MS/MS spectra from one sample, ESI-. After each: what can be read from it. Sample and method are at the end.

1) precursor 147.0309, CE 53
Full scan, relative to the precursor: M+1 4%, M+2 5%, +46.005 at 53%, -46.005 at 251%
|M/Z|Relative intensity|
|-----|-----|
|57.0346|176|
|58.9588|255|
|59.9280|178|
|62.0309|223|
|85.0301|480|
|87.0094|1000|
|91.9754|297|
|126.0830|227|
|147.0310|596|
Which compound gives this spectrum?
Neutral losses: C2H4O2 to 87.0094. tR 12.7 min.

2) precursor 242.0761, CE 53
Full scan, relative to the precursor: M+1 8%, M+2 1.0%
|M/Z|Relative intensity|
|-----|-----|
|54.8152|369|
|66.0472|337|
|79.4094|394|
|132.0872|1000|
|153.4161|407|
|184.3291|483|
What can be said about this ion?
Tentative composition C7H13N3NaO5-. Another ion of the same compound would help confirm this. Much of the strong signal is not assigned to this ion. tR 12.8 min.

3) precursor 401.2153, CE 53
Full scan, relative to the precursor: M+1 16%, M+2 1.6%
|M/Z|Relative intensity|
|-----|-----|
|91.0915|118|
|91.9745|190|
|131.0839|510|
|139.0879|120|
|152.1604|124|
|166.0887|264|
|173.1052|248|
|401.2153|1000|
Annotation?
Not annotated. tR 13.0 min.

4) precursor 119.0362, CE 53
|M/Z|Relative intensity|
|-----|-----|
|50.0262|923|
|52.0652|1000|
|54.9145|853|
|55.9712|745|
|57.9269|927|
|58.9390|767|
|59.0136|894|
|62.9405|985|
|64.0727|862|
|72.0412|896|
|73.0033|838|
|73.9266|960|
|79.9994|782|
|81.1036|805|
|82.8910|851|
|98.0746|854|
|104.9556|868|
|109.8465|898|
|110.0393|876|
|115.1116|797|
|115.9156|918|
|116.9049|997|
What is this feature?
Tentative composition C5H3N4-. Much of the strong signal is not assigned to this ion. The spectrum may be mixed. tR 13.1 min.

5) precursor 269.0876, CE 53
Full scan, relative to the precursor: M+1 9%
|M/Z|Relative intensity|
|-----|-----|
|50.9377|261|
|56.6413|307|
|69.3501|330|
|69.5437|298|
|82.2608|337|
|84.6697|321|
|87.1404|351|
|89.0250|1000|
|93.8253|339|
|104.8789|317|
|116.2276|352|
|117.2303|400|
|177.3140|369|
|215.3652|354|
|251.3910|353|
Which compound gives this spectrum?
Tentative composition C9H17O9-. Much of the strong signal is not assigned to this ion. tR 13.2 min.

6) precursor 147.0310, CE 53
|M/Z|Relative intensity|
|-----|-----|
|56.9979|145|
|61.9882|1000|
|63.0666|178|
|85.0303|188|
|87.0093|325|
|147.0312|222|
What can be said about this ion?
Neutral losses: C2H4O2 to 87.0093. The spectrum may be mixed. tR 13.4 min.

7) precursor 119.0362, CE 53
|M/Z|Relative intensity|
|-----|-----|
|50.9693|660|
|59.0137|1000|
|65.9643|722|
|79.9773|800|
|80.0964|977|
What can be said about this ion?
Tentative composition C5H3N4-. Much of the strong signal is not assigned to this ion. The spectrum may be mixed. tR 13.6 min.

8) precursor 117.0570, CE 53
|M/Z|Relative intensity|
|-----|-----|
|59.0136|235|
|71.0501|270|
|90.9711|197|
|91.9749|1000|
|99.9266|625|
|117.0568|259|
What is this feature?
Not annotated. The spectrum may be mixed. tR 13.6 min.

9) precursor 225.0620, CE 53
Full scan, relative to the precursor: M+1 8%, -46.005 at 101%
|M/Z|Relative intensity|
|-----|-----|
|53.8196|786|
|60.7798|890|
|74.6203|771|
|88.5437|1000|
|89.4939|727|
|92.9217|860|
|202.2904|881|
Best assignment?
Tentative composition C8H9N4O4-. Another ion of the same compound would help confirm this. Much of the strong signal is not assigned to this ion. tR 14.1 min.

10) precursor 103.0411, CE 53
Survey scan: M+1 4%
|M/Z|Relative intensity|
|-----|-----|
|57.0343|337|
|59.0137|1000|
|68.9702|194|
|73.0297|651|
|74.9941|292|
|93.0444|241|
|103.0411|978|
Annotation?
Not annotated. tR 14.6 min.

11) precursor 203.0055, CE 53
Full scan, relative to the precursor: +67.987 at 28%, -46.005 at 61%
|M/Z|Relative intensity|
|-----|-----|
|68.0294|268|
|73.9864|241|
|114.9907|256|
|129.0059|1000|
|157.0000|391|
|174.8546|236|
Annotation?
Neutral losses: CH2O2 to 157.0000, C2H2O3 to 129.0059. tR 15.0 min.

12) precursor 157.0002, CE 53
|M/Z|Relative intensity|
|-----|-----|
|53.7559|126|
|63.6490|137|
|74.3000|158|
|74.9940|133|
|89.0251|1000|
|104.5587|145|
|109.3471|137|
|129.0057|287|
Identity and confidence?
Likely magnesium adduct ion: MgC5HN4O-. Estimated probability 0.54. The spectrum may be mixed. tR 15.0 min.

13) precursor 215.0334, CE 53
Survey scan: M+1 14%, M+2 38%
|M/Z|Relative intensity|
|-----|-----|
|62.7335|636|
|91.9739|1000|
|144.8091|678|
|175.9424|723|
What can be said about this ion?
Tentative composition C7H8ClN4O2-. Another ion of the same compound would help confirm this. Much of the strong signal is not assigned to this ion. tR 15.8 min.

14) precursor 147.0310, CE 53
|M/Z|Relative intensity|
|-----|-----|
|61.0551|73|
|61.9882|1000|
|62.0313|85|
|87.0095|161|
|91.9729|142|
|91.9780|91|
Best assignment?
Not annotated. The spectrum may be mixed. tR 16.9 min.

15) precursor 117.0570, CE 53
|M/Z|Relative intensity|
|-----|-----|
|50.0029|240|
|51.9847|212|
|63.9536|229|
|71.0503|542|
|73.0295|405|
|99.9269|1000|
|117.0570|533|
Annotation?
Not annotated. The spectrum may be mixed. tR 17.0 min.

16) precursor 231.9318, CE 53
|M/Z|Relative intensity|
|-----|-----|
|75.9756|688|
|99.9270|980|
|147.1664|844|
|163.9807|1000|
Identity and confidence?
Likely inorganic or metal-containing ion. Estimated probability 0.65. tR 17.0 min.

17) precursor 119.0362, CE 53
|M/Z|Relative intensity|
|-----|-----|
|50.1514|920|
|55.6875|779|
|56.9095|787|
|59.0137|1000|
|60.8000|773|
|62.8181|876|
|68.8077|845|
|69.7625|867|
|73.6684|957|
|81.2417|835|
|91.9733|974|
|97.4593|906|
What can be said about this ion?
Tentative composition C5H3N4-. Much of the strong signal is not assigned to this ion. The spectrum may be mixed. tR 17.4 min.

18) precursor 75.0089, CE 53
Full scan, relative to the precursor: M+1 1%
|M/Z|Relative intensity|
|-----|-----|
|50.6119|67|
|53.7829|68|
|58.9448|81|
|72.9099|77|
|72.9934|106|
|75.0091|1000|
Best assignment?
Tentative composition C2H3O3-. tR 17.6 min.

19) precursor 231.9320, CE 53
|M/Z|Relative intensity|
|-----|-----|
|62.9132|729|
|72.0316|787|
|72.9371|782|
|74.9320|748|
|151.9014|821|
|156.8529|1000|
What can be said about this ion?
Likely inorganic or metal-containing ion. Estimated probability 0.65. tR 17.8 min.

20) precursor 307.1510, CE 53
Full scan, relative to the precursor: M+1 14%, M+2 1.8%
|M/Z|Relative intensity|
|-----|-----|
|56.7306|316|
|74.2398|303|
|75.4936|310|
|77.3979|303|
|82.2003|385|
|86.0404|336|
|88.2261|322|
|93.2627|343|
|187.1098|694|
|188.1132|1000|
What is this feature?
The ion is C12H23N2O7-. A better scan would help confirm this. Much of the strong signal is not assigned to this ion. tR 18.1 min.

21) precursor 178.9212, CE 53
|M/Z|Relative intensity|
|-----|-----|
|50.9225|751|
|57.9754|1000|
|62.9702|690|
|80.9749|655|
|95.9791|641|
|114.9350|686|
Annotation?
Likely inorganic or metal-containing ion. Estimated probability 0.65. The spectrum may be mixed. tR 18.4 min.

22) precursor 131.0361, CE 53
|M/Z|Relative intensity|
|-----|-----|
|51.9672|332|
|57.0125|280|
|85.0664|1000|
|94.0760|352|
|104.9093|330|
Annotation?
Tentative composition C6H3N4-. Much of the strong signal is not assigned to this ion. The spectrum may be mixed. tR 18.7 min.

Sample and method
Organism: Rattus norvegicus
Mass spectrometer: Thermo Q Exactive Orbitrap
Preparation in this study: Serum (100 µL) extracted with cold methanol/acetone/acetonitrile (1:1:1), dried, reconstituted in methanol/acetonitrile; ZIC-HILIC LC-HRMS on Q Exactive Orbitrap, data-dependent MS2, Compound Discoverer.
Material: serum
Health: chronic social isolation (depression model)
Time: 3 weeks treatment
Treatment: vehicle (saline)
Sample: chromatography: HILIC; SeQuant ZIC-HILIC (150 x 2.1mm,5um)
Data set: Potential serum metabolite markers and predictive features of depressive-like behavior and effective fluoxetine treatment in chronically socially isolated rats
